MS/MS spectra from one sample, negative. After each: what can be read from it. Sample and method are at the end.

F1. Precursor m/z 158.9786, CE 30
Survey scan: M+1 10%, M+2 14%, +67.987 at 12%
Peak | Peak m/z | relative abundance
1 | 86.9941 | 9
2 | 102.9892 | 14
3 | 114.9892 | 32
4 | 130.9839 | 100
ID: Reads as magnesium adduct ion (MgC3H3O6-). RT = 4.9 min

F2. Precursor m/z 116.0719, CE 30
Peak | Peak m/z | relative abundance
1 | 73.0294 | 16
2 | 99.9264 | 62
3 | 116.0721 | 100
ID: Best ion formula, uncertain: C5H10NO2-. RT = 5.0 min

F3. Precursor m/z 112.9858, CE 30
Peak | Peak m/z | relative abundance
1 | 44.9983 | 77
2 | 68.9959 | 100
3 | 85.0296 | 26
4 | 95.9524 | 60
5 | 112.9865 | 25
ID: The ion is C2F3O2-. The spectrum may be mixed. RT = 5.0 min

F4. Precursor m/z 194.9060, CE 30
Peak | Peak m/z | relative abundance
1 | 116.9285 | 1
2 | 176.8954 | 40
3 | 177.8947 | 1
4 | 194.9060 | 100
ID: Reads as inorganic or metal-containing ion. RT = 5.0 min

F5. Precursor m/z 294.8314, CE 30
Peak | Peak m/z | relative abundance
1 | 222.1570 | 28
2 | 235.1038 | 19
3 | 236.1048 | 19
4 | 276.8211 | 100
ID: Reads as inorganic or metal-containing ion. A better scan would help confirm this. RT = 4.9 min

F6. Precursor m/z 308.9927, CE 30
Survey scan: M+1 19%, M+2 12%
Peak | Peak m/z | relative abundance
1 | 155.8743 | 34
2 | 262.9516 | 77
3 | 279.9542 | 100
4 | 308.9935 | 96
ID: Reads as inorganic or metal-containing ion. A better scan would help confirm this. RT = 4.9 min

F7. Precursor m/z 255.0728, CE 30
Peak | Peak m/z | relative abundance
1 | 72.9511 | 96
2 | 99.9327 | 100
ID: Best ion formula, uncertain: C8H15O9-. This ion alone may not settle the call. RT = 4.9 min

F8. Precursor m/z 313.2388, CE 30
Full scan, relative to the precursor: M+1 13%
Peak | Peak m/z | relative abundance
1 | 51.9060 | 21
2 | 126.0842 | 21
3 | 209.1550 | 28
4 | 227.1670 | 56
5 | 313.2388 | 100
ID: The ion is C18H33O4-. A better scan would help confirm this. RT = 4.9 min

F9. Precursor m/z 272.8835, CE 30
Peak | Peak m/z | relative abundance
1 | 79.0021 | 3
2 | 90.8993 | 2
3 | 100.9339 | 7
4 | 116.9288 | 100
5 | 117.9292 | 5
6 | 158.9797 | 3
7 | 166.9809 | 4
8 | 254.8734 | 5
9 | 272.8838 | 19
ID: Reads as inorganic or metal-containing ion. RT = 4.9 min

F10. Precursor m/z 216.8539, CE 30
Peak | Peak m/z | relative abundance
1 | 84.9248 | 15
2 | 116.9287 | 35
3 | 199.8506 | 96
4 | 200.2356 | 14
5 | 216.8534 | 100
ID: Reads as inorganic or metal-containing ion. RT = 4.9 min

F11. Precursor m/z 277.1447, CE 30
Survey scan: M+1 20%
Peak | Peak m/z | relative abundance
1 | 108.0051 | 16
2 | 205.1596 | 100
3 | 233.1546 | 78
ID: Likely formula C16H22O4 ([M-H]-, ion C16H21O4-). RT = 4.9 min

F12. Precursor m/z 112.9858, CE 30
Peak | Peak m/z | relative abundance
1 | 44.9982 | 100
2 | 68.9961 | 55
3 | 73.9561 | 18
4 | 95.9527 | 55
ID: The ion is C2F3O2-. Much of the strong signal is not assigned to this ion. RT = 4.9 min

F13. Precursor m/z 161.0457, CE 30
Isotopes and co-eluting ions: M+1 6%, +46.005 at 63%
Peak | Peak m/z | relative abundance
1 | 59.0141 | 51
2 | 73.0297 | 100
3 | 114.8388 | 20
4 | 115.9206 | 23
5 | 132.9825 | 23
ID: Likely formula C6H10O5 ([M-H]-, ion C6H9O5-). RT = 4.9 min.
Ranked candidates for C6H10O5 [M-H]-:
2,3,5-trihydroxy-6-methyloxan-4-one, CC1OC(O)C(O)C(=O)C1O (in silico) 0.07
CCC(=O)OCC(O)C(=O)O (in silico) 0.03
something else 0.90

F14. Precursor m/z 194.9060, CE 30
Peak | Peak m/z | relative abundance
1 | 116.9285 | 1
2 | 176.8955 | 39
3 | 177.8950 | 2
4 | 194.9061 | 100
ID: Reads as inorganic or metal-containing ion. RT = 4.9 min

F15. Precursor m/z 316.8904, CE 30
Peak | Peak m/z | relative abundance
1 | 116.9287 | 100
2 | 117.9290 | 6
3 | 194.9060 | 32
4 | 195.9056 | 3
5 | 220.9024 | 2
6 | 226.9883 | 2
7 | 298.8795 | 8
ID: Reads as inorganic or metal-containing ion. RT = 4.9 min

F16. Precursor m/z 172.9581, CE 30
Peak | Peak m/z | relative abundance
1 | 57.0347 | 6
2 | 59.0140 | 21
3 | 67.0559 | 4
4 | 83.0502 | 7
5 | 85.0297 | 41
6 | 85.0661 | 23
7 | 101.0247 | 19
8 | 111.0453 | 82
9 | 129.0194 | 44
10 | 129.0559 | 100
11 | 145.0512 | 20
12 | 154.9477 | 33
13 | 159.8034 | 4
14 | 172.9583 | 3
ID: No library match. No confident formula. Precursor loses H2O to 154.9477. The spectrum may be mixed. RT = 4.9 min

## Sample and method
Mass spectrometer: Thermo Orbitrap Exploris 120
Study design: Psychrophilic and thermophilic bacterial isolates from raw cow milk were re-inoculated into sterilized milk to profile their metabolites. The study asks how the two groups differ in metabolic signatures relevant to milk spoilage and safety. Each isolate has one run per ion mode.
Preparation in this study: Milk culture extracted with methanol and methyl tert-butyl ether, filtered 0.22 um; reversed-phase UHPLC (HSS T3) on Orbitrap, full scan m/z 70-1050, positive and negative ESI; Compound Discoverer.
Strain: isolate ER1
Treatment: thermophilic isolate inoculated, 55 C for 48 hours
Method: negative ion mode
Material: sterilized milk culture
Group: thermophile
Title: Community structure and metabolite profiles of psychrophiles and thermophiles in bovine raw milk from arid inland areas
